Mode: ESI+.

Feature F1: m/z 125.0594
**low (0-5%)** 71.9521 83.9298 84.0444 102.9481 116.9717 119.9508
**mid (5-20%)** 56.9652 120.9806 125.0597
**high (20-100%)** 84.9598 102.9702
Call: Tentative composition C7H9O2+. The call may need more than this one scan. Some main peaks are unassigned, so the spectrum may be mixed. tR 305 s.

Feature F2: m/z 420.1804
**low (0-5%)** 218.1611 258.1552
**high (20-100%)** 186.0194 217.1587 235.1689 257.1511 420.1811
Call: Likely formula C20H31NO5S ([M+Na]+, ion C20H31NNaO5S+). (p = 0.75). tR 296 s.
Peak assignments: 420.1811 precursor; 257.1511 C15H22NaO2+; 235.1689 C15H23O2+; 217.1587 C15H21O+

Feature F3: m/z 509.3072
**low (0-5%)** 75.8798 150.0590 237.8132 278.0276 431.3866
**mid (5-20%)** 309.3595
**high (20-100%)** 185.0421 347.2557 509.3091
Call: Tentative composition C26H46NaO8+. (p = 0.72). tR 289 s.
Peak assignments: 509.3091 precursor; 347.2557 C20H36NaO3+; 185.0421 C6H10NaO5+

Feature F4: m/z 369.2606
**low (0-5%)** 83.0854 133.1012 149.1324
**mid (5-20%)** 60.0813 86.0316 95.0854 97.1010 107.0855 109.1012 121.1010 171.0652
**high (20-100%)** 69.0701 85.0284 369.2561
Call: Fragments with one fitting formula: 121.1010 C9H13+, 109.1012 C8H13+, 107.0855 C8H11+, 97.1010 C7H13+, 95.0854 C7H11+, 85.0284 C4H5O2+, 69.0701 C5H9+, 60.0813 C3H10N+. No confident formula. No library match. tR 304 s.

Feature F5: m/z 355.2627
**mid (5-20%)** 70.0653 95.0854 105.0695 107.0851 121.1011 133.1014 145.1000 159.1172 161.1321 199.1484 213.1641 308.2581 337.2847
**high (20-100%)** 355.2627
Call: Fragments with one fitting formula: 161.1321 C12H17+, 159.1172 C12H15+, 133.1014 C10H13+, 121.1011 C9H13+, 107.0851 C8H11+, 105.0695 C8H9+, 95.0854 C7H11+, 70.0653 C4H8N+. No confident formula. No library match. tR 311 s.

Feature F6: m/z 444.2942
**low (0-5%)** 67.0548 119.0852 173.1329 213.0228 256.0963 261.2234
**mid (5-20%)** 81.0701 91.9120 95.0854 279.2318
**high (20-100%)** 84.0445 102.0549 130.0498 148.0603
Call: Tentatively 2-(17-carboxyheptadecanoylamino)pentanedioic acid, O=C(O)CCCCCCCCCCCCCCCCC(=O)NC(CCC(=O)O)C(=O)O or a related isomer (C23H41NO7, [M+H]+). Likely class: Carboxylic acids and derivatives. (p = 0.52). tR 279 s.
Peak assignments: 279.2318 C18H31O2+; 173.1329 C13H17+; 148.0603 C5H10NO4+; 130.0498 C5H8NO3+; 119.0852 C9H11+; 102.0549 C4H8NO2+; 95.0854 C7H11+; 84.0445 C4H6NO+; 81.0701 C6H9+; 67.0548 C5H7+
Structure candidates for C23H41NO7 [M+H]+, most likely first: 2-(17-carboxyheptadecanoylamino)pentanedioic acid, O=C(O)CCCCCCCCCCCCCCCCC(=O)NC(CCC(=O)O)C(=O)O, p=0.17; O=C(O)CCC(NC(=O)CCCCCCCC1OC1CCCCCCCCO)C(=O)O (in silico), p=0.05; CCCCCCC(O)CC1OC1CCCCCCCC(=O)NC(CCC(=O)O)C(=O)O (in silico), p=0.04; none of these, p=0.74

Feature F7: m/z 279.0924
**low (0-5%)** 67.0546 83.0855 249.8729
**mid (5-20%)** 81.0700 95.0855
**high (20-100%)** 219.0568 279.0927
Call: The ion is C18H16OP+. tR 288 s.

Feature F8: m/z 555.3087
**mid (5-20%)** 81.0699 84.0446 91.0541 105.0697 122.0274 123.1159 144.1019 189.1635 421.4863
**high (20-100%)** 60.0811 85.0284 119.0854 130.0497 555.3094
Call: Fragments with one fitting formula: 144.1019 C7H14NO2+, 130.0497 C5H8NO3+, 119.0854 C9H11+, 105.0697 C8H9+, 91.0541 C7H7+, 85.0284 C4H5O2+, 84.0446 C4H6NO+, 81.0699 C6H9+, 60.0811 C3H10N+. Ranked ion formulas (unconfirmed): C28H47N2O7S+ 0.25. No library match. tR 291 s.

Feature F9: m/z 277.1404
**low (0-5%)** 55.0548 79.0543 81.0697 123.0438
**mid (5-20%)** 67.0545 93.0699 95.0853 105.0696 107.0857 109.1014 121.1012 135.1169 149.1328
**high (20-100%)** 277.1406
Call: Likely formula C14H22O4 ([M+Na]+, ion C14H22NaO4+). (p = 0.87). tR 288 s.
Peak assignments: 277.1406 precursor; 149.1328 C11H17+; 135.1169 C10H15+; 123.0438 C7H7O2+; 121.1012 C9H13+; 109.1014 C8H13+; 107.0857 C8H11+; 105.0696 C8H9+; 95.0853 C7H11+; 93.0699 C7H9+; 81.0697 C6H9+; 79.0543 C6H7+; 67.0545 C5H7+; 55.0548 C4H7+

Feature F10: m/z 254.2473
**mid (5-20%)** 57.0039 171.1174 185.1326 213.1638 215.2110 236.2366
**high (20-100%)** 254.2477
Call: The ion is C16H32NO+. A better scan would help confirm this. tR 316 s.

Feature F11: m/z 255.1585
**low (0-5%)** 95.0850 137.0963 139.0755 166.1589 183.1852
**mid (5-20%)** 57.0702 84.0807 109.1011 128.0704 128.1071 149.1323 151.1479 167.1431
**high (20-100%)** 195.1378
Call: Neutral losses: C2H4O2 to 195.1378, C6H10O4 to 109.1011. Fragments with one fitting formula: 167.1431 C11H19O+, 151.1479 C11H19+, 149.1323 C11H17+, 109.1011 C8H13+, 84.0807 C5H10N+, 57.0702 C4H9+. No confident formula. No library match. tR 288 s.

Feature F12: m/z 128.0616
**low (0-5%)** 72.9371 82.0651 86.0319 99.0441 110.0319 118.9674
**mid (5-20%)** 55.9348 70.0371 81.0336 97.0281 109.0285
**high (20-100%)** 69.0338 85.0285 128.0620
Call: Likely inorganic or metal-containing ion. A better scan would help confirm this. (p = 0.78). tR 303 s.

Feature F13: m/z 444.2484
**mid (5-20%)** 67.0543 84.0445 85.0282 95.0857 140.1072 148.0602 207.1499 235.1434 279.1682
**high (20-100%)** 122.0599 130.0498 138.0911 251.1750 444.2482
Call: Ranked ion formulas (unconfirmed): C24H34N3O5+ 0.66. The first would be C24H33N3O5 as [M+H]+. Assuming C24H34N3O5+: peaks explained: 251.1750 C14H23N2O2+, 235.1434 C13H19N2O2+, 207.1499 C12H19N2O+, 148.0602 C5H10NO4+, 140.1072 C8H14NO+, 138.0911 C8H12NO+, 130.0498 C5H8NO3+, 122.0599 C7H8NO+, 95.0857 C7H11+, 85.0282 C4H5O2+, 84.0445 C4H6NO+, 67.0543 C5H7+. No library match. tR 283 s.

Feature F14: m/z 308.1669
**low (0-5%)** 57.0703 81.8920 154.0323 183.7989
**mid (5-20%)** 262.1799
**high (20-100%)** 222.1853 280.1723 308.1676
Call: Tentative composition C17H26NO2S+. Another ion of the same compound would help confirm this. (p = 0.56). tR 285 s.
Peak assignments: 308.1676 precursor; 280.1723 C16H26NOS+; 262.1799 C16H24NO2+; 222.1853 C14H24NO+

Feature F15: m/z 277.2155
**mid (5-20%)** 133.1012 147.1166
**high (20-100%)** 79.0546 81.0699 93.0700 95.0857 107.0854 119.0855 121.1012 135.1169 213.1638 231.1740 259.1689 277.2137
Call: Neutral losses: C2H6O to 231.1740. Fragments with one fitting formula: 147.1166 C11H15+, 135.1169 C10H15+, 133.1012 C10H13+, 121.1012 C9H13+, 119.0855 C9H11+, 107.0854 C8H11+, 95.0857 C7H11+, 93.0700 C7H9+, 81.0699 C6H9+, 79.0546 C6H7+. No confident formula. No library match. tR 316 s.

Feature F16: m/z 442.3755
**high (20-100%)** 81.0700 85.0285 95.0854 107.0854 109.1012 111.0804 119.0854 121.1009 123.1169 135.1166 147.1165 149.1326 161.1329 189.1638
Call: The ion is C30H49O2+. Likely class: Prenol lipids. What was isolated is the M+1 isotope of that ion. (p = 0.98). tR 305 s.

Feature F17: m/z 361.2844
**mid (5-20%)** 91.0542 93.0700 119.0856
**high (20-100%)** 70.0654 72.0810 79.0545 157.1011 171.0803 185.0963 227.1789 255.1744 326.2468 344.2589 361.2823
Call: Neutral losses: NH3 to 344.2589, H2O + NH3 to 326.2468. Ranked ion formulas (unconfirmed): C22H37N2O2+ 0.97. The first would be C22H36N2O2 as [M+H]+. Assuming C22H37N2O2+: fragments: 344.2589 C22H34NO2+, 326.2468 C22H32NO+, 227.1789 C17H23+, 185.0963 C13H13O+, 171.0803 C12H11O+, 157.1011 C12H13+, 119.0856 C9H11+, 93.0700 C7H9+, 91.0542 C7H7+, 79.0545 C6H7+, 72.0810 C4H10N+, 70.0654 C4H8N+. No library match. tR 314 s.

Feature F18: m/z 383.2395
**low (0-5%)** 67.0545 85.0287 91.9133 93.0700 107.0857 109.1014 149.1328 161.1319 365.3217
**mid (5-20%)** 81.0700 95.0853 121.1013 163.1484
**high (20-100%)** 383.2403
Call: Fragments with one fitting formula: 163.1484 C12H19+, 161.1319 C12H17+, 149.1328 C11H17+, 121.1013 C9H13+, 109.1014 C8H13+, 107.0857 C8H11+, 95.0853 C7H11+, 93.0700 C7H9+, 85.0287 C4H5O2+, 81.0700 C6H9+, 67.0545 C5H7+. Ranked ion formulas (unconfirmed): C19H36NaO6+ 0.09. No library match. tR 298 s.

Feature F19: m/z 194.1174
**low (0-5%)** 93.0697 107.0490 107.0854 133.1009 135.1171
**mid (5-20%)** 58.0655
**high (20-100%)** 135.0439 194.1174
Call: [M]+ of C11H16NO2; best candidate, uncertain: (4-carboxyphenyl)methyl-trimethylazanium, C[N+](C)(C)Cc1ccc(C(=O)O)cc1. (p = 0.57). tR 305 s.
Peak assignments: 194.1174 precursor; 135.0439 C8H7O2+; 107.0854 C8H11+; 93.0697 C7H9+; 58.0655 C3H8N+
Structure candidates for C11H16NO2 [M]+, most likely first: (4-carboxyphenyl)methyl-trimethylazanium, C[N+](C)(C)Cc1ccc(C(=O)O)cc1, p=0.57; (3-carboxyphenyl)methyl-trimethylazanium, C[N+](C)(C)Cc1cccc(C(=O)O)c1, p=0.06; none of these, p=0.37

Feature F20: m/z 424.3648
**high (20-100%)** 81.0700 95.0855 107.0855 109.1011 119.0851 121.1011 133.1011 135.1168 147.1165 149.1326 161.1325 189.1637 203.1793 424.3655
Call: Fragments with one fitting formula: 161.1325 C12H17+, 149.1326 C11H17+, 147.1165 C11H15+, 135.1168 C10H15+, 133.1011 C10H13+, 121.1011 C9H13+, 119.0851 C9H11+, 109.1011 C8H13+, 107.0855 C8H11+, 95.0855 C7H11+, 81.0700 C6H9+. No confident formula. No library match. tR 310 s.

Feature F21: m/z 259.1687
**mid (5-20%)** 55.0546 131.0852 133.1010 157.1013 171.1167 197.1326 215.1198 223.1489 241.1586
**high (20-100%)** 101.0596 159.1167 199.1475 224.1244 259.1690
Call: The ion is C17H23O2+. (p = 0.99). tR 298 s.
Peak assignments: 259.1690 precursor; 241.1586 C17H21O+; 223.1489 C17H19+; 199.1475 C15H19+; 197.1326 C15H17+; 171.1167 C13H15+; 159.1167 C12H15+; 157.1013 C12H13+; 133.1010 C10H13+; 131.0852 C10H11+; 101.0596 C5H9O2+; 55.0546 C4H7+

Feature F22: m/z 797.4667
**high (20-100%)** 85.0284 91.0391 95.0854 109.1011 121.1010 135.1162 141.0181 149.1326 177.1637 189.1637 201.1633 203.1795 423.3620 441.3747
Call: Tentatively Soyasaponin III, CC1(C)CC(O)C2(C)CCC3(C)C(=CCC4C5(C)CCC(OC6OC(C(=O)O)C(O)C(O)C6OC6OC(CO)C(O)C(O)C6O)C(C)(CO)C5CCC43C)C2C1 or a related isomer (C42H68O14, [M+H]+). (p = 0.52). tR 306 s.
Peak assignments: 423.3620 C30H47O+; 203.1795 C15H23+; 201.1633 C15H21+; 189.1637 C14H21+; 177.1637 C13H21+; 149.1326 C11H17+; 141.0181 C6H5O4+; 135.1162 C10H15+; 121.1010 C9H13+; 109.1011 C8H13+; 95.0854 C7H11+; 91.0391 C3H7O3+; 85.0284 C4H5O2+
Structure candidates for C42H68O14 [M+H]+, most likely first: Soyasaponin III, CC1(C)CC(O)C2(C)CCC3(C)C(=CCC4C5(C)CCC(OC6OC(C(=O)O)C(O)C(O)C6OC6OC(CO)C(O)C(O)C6O)C(C)(CO)C5CCC43C)C2C1, p=0.29; none of these, p=0.71

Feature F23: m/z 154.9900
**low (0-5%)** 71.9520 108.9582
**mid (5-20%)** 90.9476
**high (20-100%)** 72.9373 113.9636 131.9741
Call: Likely inorganic or metal-containing ion. (p = 0.80). tR 315 s.

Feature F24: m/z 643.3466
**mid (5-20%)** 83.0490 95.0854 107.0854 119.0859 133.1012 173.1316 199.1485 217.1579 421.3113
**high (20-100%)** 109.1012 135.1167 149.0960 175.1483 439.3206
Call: Ranked ion formulas (unconfirmed): C36H51O10+ 0.78. The first would be C36H50O10 as [M+H]+. Assuming C36H51O10+: fragments: 439.3206 C29H43O3+, 421.3113 C29H41O2+, 217.1579 C15H21O+, 199.1485 C15H19+, 175.1483 C13H19+, 173.1316 C13H17+, 149.0960 C10H13O+, 135.1167 C10H15+, 133.1012 C10H13+, 119.0859 C9H11+, 109.1012 C8H13+, 107.0854 C8H11+, 95.0854 C7H11+, 83.0490 C5H7O+. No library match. tR 292 s.

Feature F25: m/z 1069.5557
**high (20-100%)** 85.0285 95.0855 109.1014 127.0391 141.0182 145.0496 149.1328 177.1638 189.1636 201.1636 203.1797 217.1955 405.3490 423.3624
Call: [M+H]+ of C54H84O21; probably Soyasaponin bg, CC1=C(O)C(=O)CC(OC2CC(C)(C)CC3C4=CCC5C6(C)CCC(OC7OC(C(=O)O)C(O)C(O)C7OC7OC(CO)C(O)C(O)C7OC7OC(C)C(O)C(O)C7O)C(C)(CO)C6CCC5(C)C4(C)CCC23C)O1 or a near isomer. (p = 0.89). tR 318 s.
Peak assignments: 423.3624 C30H47O+; 217.1955 C16H25+; 203.1797 C15H23+; 201.1636 C15H21+; 189.1636 C14H21+; 177.1638 C13H21+; 149.1328 C11H17+; 145.0496 C6H9O4+; 141.0182 C6H5O4+; 127.0391 C6H7O3+; 109.1014 C8H13+; 95.0855 C7H11+; 85.0285 C4H5O2+
Structure candidates, most likely first: Soyasaponin bg, CC1=C(O)C(=O)CC(OC2CC(C)(C)CC3C4=CCC5C6(C)CCC(OC7OC(C(=O)O)C(O)C(O)C7OC7OC(CO)C(O)C(O)C7OC7OC(C)C(O)C(O)C7O)C(C)(CO)C6CCC5(C)C4(C)CCC23C)O1 as [M+H]+, p=0.21; Primulic acid, CC1OC(OC2C(OC3CCC4(C)C(CCC5(C)C4CC=C4C6CC(C)(C)CCC6(CO)C(O)CC45C)C3(C)C)OC(C(=O)O)C(OC3OC(COC4OC(CO)C(O)C(O)C4O)C(O)C(O)C3O)C2O)C(O)C(O)C1O as [M+H-2H2O]+, p=0.03; none of these, p=0.76

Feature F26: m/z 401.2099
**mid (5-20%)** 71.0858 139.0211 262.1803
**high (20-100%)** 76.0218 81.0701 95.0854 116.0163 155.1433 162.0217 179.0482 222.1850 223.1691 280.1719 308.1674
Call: Likely formula C19H32N2O5S ([M+H]+, ion C19H33N2O5S+). Likely class: Carboxylic acids and derivatives. (p = 0.80). tR 285 s.
Peak assignments: 308.1674 C17H26NO2S+; 280.1719 C16H26NOS+; 262.1803 C16H24NO2+; 223.1691 C14H23O2+; 222.1850 C14H24NO+; 162.0217 C5H8NO3S+; 155.1433 C10H19O+; 139.0211 C7H7OS+; 116.0163 C4H6NOS+; 95.0854 C7H11+; 81.0701 C6H9+; 76.0218 C2H6NS+; 71.0858 C5H11+

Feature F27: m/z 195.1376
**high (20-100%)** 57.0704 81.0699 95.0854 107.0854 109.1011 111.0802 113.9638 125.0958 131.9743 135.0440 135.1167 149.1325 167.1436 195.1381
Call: Likely formula C12H18O2 ([M+H]+, ion C12H19O2+). (p = 0.73). tR 289 s.
Peak assignments: 195.1381 precursor; 167.1436 C11H19O+; 149.1325 C11H17+; 135.1167 C10H15+; 125.0958 C8H13O+; 111.0802 C7H11O+; 109.1011 C8H13+; 107.0854 C8H11+; 95.0854 C7H11+; 81.0699 C6H9+; 57.0704 C4H9+

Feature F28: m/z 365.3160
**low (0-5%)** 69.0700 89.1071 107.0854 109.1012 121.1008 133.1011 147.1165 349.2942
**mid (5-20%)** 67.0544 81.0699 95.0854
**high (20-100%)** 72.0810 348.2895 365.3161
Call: A weak lead: FA 18:3;O amide of putrescine, C22H40N2O2, [M+H]+. (p = 0.57). tR 312 s.
Peak assignments: 365.3161 precursor; 348.2895 C22H38NO2+; 133.1011 C10H13+; 121.1008 C9H13+; 109.1012 C8H13+; 107.0854 C8H11+; 95.0854 C7H11+; 89.1071 C4H13N2+; 81.0699 C6H9+; 72.0810 C4H10N+; 69.0700 C5H9+; 67.0544 C5H7+

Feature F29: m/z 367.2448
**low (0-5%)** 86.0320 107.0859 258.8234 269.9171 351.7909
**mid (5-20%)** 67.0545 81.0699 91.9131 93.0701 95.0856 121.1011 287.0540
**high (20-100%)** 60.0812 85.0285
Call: Tentatively bempedoic acid, CC(C)(CCCCCC(O)CCCCCC(C)(C)C(=O)O)C(=O)O or a related isomer (C19H36O5, [M+Na]+). A better scan would help confirm this. (p = 0.55). tR 299 s.
Peak assignments: 121.1011 C9H13+; 95.0856 C7H11+; 93.0701 C7H9+; 85.0285 C4H5O2+; 81.0699 C6H9+; 67.0545 C5H7+
Structure candidates for C19H36O5 [M+Na]+, most likely first: bempedoic acid, CC(C)(CCCCCC(O)CCCCCC(C)(C)C(=O)O)C(=O)O, p=0.55; none of these, p=0.45

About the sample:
Organism or sample type: Mus musculus
Mass spectrometer: Q Exactive
Treatment: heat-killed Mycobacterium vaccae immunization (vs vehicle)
Strain: C57BL/6N
Latitude and longitude as deposited: 40.10 N, 107.25 W
Material: feces
Setting: normal light:dark cycle
Social defeat: SHC
Time: day -1
Method: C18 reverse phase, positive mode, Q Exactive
Project: ONR Primary - Stool
